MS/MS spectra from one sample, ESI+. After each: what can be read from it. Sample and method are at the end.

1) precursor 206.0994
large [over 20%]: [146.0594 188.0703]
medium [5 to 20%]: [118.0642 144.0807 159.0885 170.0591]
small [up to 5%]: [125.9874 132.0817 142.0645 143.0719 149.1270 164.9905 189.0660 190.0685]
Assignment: Small ions: 144.0807 C10H10N+, 118.0642 C8H8N+. No formula scored well. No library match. RT = 1.4 min

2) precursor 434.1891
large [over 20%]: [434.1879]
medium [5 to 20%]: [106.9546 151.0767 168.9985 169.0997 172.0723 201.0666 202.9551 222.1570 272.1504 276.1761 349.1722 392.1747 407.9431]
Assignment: Tentative composition C25H28N3O2S+. This scan alone may not settle the call. RT = 0.6 min

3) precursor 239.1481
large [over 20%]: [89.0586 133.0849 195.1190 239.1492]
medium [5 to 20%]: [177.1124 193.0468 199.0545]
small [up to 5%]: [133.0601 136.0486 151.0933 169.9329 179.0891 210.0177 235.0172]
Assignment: [M+H]+ of C10H22O6, probably pentaethylene glycol, OCCOCCOCCOCCOCCO. Class: Organooxygen compounds. This scan alone may not settle the call. (p = 0.86). RT = 1.7 min.
Candidates for C10H22O6 [M+H]+, with the chance of each: pentaethylene glycol, OCCOCCOCCOCCOCCO, p=0.86; other, p=0.14

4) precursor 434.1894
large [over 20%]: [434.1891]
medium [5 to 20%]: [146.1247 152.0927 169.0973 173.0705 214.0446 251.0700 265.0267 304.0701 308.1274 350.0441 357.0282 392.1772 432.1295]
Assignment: Neutral losses: C2H2O to 392.1772. Tentative composition C25H28N3O2S+. This scan alone may not settle the call. RT = 0.6 min

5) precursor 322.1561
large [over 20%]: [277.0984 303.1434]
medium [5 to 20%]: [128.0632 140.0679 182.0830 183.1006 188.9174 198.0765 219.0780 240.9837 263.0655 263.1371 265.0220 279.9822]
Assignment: Neutral losses: C2H7N to 277.0984. Tentative composition C19H20N3O2+. This scan alone may not settle the call. RT = 1.9 min

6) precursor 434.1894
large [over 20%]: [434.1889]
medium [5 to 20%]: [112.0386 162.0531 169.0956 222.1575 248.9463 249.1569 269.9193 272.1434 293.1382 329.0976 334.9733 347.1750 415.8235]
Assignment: Tentative composition C25H28N3O2S+. This scan alone may not settle the call. RT = 0.6 min

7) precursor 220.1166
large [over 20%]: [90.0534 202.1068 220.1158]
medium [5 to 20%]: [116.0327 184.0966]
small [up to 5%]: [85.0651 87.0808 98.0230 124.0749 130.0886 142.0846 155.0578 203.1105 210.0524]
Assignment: Neutral losses: H2O to 202.1068. Small ions: 85.0651 C5H9O+. No formula scored well. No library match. RT = 0.8 min

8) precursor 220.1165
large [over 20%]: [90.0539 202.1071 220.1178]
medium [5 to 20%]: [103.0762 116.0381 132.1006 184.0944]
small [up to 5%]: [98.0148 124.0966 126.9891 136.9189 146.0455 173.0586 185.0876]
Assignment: Neutral losses: 2 H2O to 184.0944. [M+H]+ of C9H17NO5, probably pantothenic acid, CC(C)(CO)C(O)C(=O)NCCC(=O)O. Class: Organooxygen compounds. This scan alone may not settle the call. (p = 0.85). RT = 0.8 min.
Candidates for C9H17NO5 [M+H]+, with the chance of each: pantothenic acid, CC(C)(CO)C(O)C(=O)NCCC(=O)O, p=0.85; other, p=0.15

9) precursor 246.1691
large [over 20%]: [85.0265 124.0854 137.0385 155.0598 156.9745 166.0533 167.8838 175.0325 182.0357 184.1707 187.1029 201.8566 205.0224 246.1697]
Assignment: Tentative composition C12H24NO4+. This scan alone may not settle the call. RT = 1.9 min

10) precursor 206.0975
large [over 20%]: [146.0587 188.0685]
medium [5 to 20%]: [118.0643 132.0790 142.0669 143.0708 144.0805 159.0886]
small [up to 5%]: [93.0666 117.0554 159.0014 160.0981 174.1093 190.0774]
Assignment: Small ions: 118.0643 C8H8N+. No formula scored well. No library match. RT = 1.4 min

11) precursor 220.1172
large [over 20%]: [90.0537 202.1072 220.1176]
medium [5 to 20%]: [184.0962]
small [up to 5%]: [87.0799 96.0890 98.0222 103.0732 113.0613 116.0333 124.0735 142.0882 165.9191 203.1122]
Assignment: Neutral losses: H2O to 202.1072, 2 H2O to 184.0962. [M+H]+ of C9H17NO5, probably pantothenic acid, CC(C)(CO)C(O)C(=O)NCCC(=O)O. Class: Organooxygen compounds. This scan alone may not settle the call. (p = 0.86). RT = 0.9 min.
Candidates for C9H17NO5 [M+H]+, with the chance of each: pantothenic acid, CC(C)(CO)C(O)C(=O)NCCC(=O)O, p=0.86; other, p=0.14

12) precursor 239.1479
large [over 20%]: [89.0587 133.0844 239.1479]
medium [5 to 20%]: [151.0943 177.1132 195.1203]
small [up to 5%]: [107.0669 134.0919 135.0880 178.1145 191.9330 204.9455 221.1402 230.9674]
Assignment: [M+H]+ of C10H22O6, probably pentaethylene glycol, OCCOCCOCCOCCOCCO. Class: Organooxygen compounds. This scan alone may not settle the call. (p = 0.85). RT = 1.7 min.
Candidates for C10H22O6 [M+H]+, with the chance of each: pentaethylene glycol, OCCOCCOCCOCCOCCO, p=0.85; other, p=0.15

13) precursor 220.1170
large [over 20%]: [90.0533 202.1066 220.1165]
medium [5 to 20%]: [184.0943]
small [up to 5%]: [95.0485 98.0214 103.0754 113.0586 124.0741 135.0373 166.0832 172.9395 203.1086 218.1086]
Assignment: Neutral losses: H2O to 202.1066. Ion formula C9H18NO5+; adduct and structure open. This scan alone may not settle the call. RT = 0.8 min

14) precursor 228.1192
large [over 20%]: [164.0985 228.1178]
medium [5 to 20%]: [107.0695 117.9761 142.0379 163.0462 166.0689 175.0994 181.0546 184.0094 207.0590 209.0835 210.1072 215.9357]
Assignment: Neutral losses: H2O to 210.1072. Small ions: 107.0695 C4H11O3+. No formula scored well. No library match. RT = 0.9 min

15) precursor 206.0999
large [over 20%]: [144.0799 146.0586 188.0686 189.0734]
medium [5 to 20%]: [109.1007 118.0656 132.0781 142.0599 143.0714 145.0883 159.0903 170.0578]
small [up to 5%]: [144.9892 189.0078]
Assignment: Small ions: 144.0799 C10H10N+, 118.0656 C8H8N+. No formula scored well. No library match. RT = 1.4 min

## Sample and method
Species: Homo sapiens
Mass spectrometer: maXis
Study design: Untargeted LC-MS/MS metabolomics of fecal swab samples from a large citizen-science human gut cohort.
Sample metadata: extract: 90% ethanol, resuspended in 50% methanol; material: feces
Title: AmericanGut3K dataset
Tags: Fecal
